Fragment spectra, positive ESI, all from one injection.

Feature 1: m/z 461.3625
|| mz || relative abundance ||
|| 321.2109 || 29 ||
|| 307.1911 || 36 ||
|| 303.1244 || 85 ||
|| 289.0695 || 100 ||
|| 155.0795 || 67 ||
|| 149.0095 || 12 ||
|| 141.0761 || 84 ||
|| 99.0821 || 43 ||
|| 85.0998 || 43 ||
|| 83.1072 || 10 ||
Ion formula probably C29H49O4+. This ion alone may not settle the call. Much of the strong signal is not assigned to this ion. Retention time: 32.2 min.

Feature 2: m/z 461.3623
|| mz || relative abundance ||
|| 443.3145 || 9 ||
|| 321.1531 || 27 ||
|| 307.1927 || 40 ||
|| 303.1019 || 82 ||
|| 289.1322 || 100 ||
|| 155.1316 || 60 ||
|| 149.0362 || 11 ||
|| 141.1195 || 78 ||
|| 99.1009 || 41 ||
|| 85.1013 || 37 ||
Ion formula probably C29H49O4+. This ion alone may not settle the call. Much of the strong signal is not assigned to this ion. Retention time: 31.7 min.

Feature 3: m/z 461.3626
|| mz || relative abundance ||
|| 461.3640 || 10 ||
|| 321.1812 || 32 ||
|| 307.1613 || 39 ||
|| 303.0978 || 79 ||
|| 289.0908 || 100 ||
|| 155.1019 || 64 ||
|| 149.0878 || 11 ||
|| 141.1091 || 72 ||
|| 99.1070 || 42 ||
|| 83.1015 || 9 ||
Ion formula probably C29H49O4+. This ion alone may not settle the call. Much of the strong signal is not assigned to this ion. Retention time: 31.1 min.

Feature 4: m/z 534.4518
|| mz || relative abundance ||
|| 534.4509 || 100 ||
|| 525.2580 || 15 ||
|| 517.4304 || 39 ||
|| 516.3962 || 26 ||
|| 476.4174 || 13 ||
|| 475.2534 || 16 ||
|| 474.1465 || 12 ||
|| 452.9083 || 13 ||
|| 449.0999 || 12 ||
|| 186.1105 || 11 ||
Ion formula probably C33H60NO4+. Retention time: 31.7 min.

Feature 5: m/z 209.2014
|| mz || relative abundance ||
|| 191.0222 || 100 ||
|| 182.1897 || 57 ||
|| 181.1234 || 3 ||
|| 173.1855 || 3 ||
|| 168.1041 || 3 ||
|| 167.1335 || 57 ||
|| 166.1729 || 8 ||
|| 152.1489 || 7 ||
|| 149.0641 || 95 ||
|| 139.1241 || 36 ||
Ion formula probably C13H25N2+. This scan alone may not settle the call. Much of the strong signal is not assigned to this ion. Retention time: 31.4 min.

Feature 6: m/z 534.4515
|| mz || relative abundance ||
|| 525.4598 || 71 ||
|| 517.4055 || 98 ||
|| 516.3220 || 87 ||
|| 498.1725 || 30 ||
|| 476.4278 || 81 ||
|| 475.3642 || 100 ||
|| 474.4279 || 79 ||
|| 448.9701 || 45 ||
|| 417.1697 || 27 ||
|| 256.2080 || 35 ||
Ion formula probably C33H60NO4+. Retention time: 32.1 min.

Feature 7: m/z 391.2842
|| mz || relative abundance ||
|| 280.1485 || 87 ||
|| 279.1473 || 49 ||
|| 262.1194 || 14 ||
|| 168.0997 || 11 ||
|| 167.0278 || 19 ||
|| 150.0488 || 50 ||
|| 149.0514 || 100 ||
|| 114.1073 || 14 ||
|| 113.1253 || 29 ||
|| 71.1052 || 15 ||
Ion formula probably C24H39O4+. This scan alone may not settle the call. Much of the strong signal is not assigned to this ion. Retention time: 31.6 min.

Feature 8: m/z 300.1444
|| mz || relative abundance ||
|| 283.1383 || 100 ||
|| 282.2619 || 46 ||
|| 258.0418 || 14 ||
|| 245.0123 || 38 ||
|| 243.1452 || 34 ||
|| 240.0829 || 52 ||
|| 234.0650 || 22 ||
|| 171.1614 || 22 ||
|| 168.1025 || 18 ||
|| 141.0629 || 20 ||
Losses from the precursor: C5H8O4 to 168.1025. By mass alone: 168.1025 C9H14NO2+. Retention time: 32.4 min.

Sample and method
MS platform: LTQ Velos ETD
This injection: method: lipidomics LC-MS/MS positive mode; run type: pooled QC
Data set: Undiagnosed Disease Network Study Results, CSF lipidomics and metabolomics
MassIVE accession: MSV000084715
